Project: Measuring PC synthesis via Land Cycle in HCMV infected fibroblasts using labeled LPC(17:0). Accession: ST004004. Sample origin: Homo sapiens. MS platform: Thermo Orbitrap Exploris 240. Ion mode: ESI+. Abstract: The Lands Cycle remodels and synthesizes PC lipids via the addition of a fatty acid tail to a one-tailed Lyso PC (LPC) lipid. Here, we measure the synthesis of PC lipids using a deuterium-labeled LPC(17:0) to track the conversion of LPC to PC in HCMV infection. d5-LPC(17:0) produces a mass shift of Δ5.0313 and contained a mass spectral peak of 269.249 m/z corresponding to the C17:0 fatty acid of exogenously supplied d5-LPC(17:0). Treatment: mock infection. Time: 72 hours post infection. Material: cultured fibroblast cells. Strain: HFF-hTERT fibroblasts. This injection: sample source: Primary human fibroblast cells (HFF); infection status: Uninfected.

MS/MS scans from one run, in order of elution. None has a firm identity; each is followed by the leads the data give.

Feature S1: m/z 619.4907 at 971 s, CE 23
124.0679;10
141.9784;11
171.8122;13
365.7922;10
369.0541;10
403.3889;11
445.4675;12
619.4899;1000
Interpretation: Best ion formula, uncertain: C36H68NaO6+. This ion alone may not settle the call.

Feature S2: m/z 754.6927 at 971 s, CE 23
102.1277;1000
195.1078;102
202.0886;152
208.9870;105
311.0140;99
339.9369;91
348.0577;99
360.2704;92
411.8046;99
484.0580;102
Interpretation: Best ion formula, uncertain: C46H92NO6+. A better scan would help confirm this. Estimated probability 0.88.

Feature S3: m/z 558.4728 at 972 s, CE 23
83.9162;152
89.0596;196
94.0336;155
133.0856;196
177.1118;163
229.2091;156
250.0058;150
299.2091;135
335.9023;148
345.0168;146
367.0497;165
369.2999;714 [C22H41O4+]
397.3314;1000 [C24H45O4+]
Interpretation: Best ion formula, uncertain: C32H64NO6+.

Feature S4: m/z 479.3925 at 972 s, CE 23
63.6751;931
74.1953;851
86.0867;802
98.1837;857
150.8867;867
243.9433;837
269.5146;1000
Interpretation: Best ion formula, uncertain: C29H52NO4+. The selected precursor is its M+1 isotope peak.

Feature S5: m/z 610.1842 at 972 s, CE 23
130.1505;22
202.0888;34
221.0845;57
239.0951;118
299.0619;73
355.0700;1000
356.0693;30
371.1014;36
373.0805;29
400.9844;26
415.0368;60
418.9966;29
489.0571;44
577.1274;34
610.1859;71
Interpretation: Likely siloxane background ion. Estimated probability 0.95.

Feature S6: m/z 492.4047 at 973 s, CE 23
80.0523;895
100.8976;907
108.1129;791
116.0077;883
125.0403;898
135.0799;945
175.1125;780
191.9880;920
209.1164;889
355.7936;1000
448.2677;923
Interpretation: Best ion formula, uncertain: C30H54NO4+. A better scan would help confirm this. Much of the strong signal is not assigned to this ion.

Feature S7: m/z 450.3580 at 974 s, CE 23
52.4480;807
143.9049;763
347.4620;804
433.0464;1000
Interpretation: Best ion formula, uncertain: C27H48NO4+. A better scan would help confirm this. Much of the strong signal is not assigned to this ion.

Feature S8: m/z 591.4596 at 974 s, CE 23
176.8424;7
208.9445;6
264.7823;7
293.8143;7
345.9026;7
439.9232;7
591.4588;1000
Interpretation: Best ion formula, uncertain: C34H64NaO6+. A better scan would help confirm this.

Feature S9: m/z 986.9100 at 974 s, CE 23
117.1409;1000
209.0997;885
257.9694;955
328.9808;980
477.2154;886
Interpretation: Best ion formula, uncertain: C63H120NO6+. Much of the strong signal is not assigned to this ion.

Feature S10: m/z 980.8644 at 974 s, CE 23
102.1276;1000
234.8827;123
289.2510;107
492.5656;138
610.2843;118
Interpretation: Best ion formula, uncertain: C63H114NO6+. Estimated probability 0.89.

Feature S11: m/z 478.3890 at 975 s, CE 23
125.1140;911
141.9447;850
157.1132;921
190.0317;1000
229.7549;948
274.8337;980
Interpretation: Best ion formula, uncertain: C29H52NO4+. A better scan would help confirm this. Much of the strong signal is not assigned to this ion. The spectrum may be mixed.

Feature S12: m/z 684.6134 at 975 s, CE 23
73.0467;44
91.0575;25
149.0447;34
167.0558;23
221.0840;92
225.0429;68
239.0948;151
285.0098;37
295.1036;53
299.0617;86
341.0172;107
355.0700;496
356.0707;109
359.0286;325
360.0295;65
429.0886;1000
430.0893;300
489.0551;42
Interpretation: Likely siloxane background ion. Estimated probability 0.95. The spectrum may be mixed.

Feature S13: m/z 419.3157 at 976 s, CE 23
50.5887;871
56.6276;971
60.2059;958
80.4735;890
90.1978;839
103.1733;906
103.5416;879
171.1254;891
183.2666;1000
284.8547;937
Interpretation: Best ion formula, uncertain: C26H43O4+. A better scan would help confirm this. Much of the strong signal is not assigned to this ion. The spectrum may be mixed.

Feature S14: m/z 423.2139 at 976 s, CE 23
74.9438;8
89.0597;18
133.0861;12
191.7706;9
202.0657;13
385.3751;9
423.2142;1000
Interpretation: Best ion formula, uncertain: C24H32NaO5+. This ion alone may not settle the call.

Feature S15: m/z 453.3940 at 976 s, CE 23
57.0698;29 [C4H9+]
71.0855;32 [C5H11+]
81.0698;40 [C6H9+]
89.0596;46
95.0856;36 [C7H11+]
102.1211;27
102.9358;26
155.1434;50 [C10H19O+]
453.3935;1000 [C28H53O4+ precursor]
Interpretation: Best ion formula, uncertain: C28H53O4+. Estimated probability 0.73. The spectrum may be mixed.
Candidates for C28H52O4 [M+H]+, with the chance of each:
11% CC(C)CCCCCCC(=O)OCC1CCC(COC(=O)CCCCCCC(C)C)CC1
89% other

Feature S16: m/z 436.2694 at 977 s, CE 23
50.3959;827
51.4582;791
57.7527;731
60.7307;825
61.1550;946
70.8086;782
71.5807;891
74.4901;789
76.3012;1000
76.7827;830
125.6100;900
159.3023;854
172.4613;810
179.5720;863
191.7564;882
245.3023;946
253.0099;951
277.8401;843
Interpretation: Best ion formula, uncertain: C24H38NO6+. Much of the strong signal is not assigned to this ion.

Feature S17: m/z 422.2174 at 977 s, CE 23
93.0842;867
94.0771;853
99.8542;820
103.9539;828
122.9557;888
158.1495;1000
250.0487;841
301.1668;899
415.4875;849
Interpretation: The ion is C22H32NO7+. A better scan would help confirm this. Much of the strong signal is not assigned to this ion.

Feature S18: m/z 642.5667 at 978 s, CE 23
97.9887;171
102.1277;510
149.0931;203
149.9767;199
191.1066;268 [C12H15O2+]
199.7755;161
279.2002;182
304.3602;195
355.1464;159
397.3315;329 [C24H45O4+]
425.3632;515 [C26H49O4+]
453.3936;1000 [C28H53O4+]
475.2516;182
481.4251;702 [C30H57O4+]
526.2725;208
576.2244;257
Interpretation: The ion is C38H76NO6+. A better scan would help confirm this. Estimated probability 0.98.

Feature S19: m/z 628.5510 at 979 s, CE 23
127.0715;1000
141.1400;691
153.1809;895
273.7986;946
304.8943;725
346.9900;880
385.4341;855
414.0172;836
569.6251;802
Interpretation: Best ion formula, uncertain: C37H74NO6+. A better scan would help confirm this. Much of the strong signal is not assigned to this ion.

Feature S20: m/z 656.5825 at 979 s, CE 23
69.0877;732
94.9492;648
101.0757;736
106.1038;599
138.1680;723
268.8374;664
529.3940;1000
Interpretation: Best ion formula, uncertain: C39H78NO6+. A better scan would help confirm this. Much of the strong signal is not assigned to this ion.

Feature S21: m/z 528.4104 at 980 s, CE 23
59.0067;249
71.0762;277
77.8987;283
85.1011;287 [C6H13+]
89.0597;1000 [C4H9O2+]
108.0676;263
133.0859;771 [C6H13O3+]
134.0139;260
177.1123;436 [C8H17O4+]
266.1754;506 [C15H24NO3+]
350.2034;263
417.2625;315
511.3859;1000
Interpretation: Best ion formula, uncertain: C26H58NO9+. Estimated probability 0.79.

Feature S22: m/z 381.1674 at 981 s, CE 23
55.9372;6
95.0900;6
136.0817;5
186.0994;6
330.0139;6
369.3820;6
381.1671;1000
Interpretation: Best ion formula, uncertain: C21H26NaO5+. This ion alone may not settle the call.

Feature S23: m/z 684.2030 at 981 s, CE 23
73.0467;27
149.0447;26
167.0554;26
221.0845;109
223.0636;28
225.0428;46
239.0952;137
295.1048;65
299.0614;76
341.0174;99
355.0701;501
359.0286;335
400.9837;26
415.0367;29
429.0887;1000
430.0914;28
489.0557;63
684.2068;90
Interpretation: Likely siloxane background ion. Estimated probability 0.95.

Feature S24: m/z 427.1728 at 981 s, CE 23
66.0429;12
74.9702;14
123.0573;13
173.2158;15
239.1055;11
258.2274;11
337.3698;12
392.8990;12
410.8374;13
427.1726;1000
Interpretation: Best ion formula, uncertain: C22H28NaO7+. A better scan would help confirm this.

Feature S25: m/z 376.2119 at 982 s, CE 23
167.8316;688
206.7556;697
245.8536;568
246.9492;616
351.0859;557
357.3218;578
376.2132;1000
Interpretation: Best ion formula, uncertain: C21H30NO5+. A better scan would help confirm this. Much of the strong signal is not assigned to this ion.
